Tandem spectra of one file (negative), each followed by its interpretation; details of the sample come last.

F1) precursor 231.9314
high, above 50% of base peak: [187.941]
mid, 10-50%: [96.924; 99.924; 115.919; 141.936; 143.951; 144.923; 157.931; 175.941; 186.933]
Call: Likely inorganic or metal-containing ion. tR 15.6 min. CE 21.5.

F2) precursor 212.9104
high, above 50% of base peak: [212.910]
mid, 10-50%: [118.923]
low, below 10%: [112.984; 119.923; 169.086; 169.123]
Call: Likely inorganic or metal-containing ion. tR 15.6 min. CE 21.5.

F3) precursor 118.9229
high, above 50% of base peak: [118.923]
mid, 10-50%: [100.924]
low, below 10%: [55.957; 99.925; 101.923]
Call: Likely inorganic or metal-containing ion. The spectrum may be mixed. tR 15.6 min. CE 21.5.

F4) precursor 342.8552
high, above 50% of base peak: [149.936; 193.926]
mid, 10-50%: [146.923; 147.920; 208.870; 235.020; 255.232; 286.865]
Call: Likely inorganic or metal-containing ion. tR 15.5 min. CE 21.5.

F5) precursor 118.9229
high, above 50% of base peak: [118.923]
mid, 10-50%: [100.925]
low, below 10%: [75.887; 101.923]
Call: Likely inorganic or metal-containing ion. A better scan would help confirm this. The spectrum may be mixed. tR 15.4 min. CE 21.5.

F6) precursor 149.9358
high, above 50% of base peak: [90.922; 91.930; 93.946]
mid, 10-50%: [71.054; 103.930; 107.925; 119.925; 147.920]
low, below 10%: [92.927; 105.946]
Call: Likely inorganic or metal-containing ion. tR 15.6 min. CE 21.5.

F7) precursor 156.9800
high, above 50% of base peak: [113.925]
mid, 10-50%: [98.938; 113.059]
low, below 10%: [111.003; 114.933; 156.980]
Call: Likely inorganic or metal-containing ion. tR 15.6 min. CE 21.5.

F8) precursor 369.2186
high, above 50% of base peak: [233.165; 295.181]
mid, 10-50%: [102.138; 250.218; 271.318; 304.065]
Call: Ion formula probably C22H29N2O3-. tR 15.6 min. CE 21.5.
Peak formulas, by exact mass: 295.181 C19H23N2O- (loss of C3H6O2); 233.165 C14H21N2O-

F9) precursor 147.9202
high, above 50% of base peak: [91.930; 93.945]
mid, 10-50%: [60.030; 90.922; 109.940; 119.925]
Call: Likely inorganic or metal-containing ion. tR 15.5 min. CE 21.5.

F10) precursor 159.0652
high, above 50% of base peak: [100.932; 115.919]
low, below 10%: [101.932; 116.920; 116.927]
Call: Likely inorganic or metal-containing ion. The spectrum may be mixed. tR 15.5 min. CE 21.5.

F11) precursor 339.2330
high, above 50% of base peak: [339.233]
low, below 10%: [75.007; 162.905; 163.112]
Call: Ion formula probably C23H31O2-. tR 15.6 min. CE 21.5.

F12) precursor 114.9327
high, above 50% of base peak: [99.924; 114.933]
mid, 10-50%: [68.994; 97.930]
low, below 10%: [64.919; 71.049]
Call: Likely inorganic or metal-containing ion. A better scan would help confirm this. tR 15.6 min. CE 21.5.

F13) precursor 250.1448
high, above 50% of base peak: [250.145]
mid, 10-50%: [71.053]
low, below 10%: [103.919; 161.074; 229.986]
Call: Likely inorganic or metal-containing ion. A better scan would help confirm this. tR 15.5 min. CE 21.5.

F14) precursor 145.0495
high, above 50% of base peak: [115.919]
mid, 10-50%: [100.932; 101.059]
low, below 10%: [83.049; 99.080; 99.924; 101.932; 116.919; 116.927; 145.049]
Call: Likely inorganic or metal-containing ion. The spectrum may be mixed. tR 15.6 min. CE 21.5.

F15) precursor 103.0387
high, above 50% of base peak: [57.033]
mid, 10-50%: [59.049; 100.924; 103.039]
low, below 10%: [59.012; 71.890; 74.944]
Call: Neutral losses: CO2 to 59.049, CH2O2 to 57.033. No formula scored well. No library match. tR 15.5 min. CE 21.5.

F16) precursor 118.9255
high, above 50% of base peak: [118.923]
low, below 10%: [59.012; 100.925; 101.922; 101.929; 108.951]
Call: Likely inorganic or metal-containing ion. The spectrum may be mixed. tR 15.5 min. CE 21.5.

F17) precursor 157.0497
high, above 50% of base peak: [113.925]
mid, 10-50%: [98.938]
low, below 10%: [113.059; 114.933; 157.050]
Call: Likely inorganic or metal-containing ion. The spectrum may be mixed. tR 15.5 min. CE 21.5.

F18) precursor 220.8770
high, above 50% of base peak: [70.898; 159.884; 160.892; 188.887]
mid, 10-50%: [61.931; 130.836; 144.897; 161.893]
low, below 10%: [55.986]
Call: Likely inorganic or metal-containing ion. tR 15.6 min. CE 21.5.

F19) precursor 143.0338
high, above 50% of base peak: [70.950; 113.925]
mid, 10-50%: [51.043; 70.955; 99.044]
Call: Likely inorganic or metal-containing ion. A better scan would help confirm this. The spectrum may be mixed. tR 15.5 min. CE 21.5.

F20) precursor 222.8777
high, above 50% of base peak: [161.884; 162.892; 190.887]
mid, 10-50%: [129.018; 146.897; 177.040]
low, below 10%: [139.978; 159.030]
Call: Likely inorganic or metal-containing ion. tR 15.6 min. CE 21.5.

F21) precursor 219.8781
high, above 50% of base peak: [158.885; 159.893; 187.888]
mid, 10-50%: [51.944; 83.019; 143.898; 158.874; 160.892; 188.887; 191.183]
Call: Likely inorganic or metal-containing ion. tR 15.6 min. CE 21.5.

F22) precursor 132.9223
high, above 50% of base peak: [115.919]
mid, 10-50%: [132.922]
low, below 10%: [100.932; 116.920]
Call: Likely inorganic or metal-containing ion. A better scan would help confirm this. tR 15.5 min. CE 21.5.

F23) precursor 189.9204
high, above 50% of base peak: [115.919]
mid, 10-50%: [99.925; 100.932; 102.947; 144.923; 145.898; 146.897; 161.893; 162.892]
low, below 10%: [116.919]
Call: Likely inorganic or metal-containing ion. tR 15.6 min. CE 21.5.

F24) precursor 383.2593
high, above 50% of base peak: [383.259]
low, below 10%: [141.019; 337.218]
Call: Ion formula probably C25H35O3-. A better scan would help confirm this. tR 15.6 min. CE 21.5.

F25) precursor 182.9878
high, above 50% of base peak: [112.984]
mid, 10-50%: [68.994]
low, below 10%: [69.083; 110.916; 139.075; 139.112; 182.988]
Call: Likely inorganic or metal-containing ion. A better scan would help confirm this. tR 15.6 min. CE 21.5.

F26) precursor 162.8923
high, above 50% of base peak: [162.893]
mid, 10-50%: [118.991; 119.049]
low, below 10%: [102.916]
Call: Likely inorganic or metal-containing ion. A better scan would help confirm this. tR 15.5 min. CE 21.5.

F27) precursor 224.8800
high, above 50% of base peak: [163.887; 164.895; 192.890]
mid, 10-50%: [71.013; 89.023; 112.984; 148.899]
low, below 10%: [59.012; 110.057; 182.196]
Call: Likely inorganic or metal-containing ion. tR 15.5 min. CE 21.5.

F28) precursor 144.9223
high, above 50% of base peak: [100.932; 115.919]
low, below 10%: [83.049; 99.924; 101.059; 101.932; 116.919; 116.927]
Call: Likely inorganic or metal-containing ion. tR 15.4 min. CE 21.5.

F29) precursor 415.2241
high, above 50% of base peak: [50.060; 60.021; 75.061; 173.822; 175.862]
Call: Ion formula probably C23H31N2O5-. Another ion of the same compound would help confirm this. Much of the strong signal is not assigned to this ion. tR 15.6 min. CE 21.5.

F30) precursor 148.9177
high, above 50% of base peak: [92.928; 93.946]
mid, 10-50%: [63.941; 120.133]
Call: Likely inorganic or metal-containing ion. tR 15.5 min. CE 21.5.

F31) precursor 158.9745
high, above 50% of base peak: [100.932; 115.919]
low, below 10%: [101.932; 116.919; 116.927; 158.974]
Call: Likely inorganic or metal-containing ion. tR 15.5 min. CE 21.5.

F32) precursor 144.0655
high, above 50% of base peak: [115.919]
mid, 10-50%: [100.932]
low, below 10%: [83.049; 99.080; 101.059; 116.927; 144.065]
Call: Likely inorganic or metal-containing ion. tR 15.6 min. CE 21.5.

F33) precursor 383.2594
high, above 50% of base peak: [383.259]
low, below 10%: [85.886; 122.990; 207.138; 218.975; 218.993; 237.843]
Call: Ion formula probably C25H35O3-. A better scan would help confirm this. tR 15.4 min. CE 21.5.

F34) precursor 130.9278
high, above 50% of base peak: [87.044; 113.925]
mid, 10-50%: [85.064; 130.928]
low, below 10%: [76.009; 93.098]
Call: Likely inorganic or metal-containing ion. A better scan would help confirm this. The spectrum may be mixed. tR 15.5 min. CE 21.5.

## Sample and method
Sample origin: Solanum lycopersicum
Instrument: Thermo Q Exactive Plus Orbitrap
Strain: Moneymaker
Extract: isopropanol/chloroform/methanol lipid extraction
Method: C30 reversed phase, negative mode
Treatment: hypoxia (48 h waterlogging)
Material: roots
This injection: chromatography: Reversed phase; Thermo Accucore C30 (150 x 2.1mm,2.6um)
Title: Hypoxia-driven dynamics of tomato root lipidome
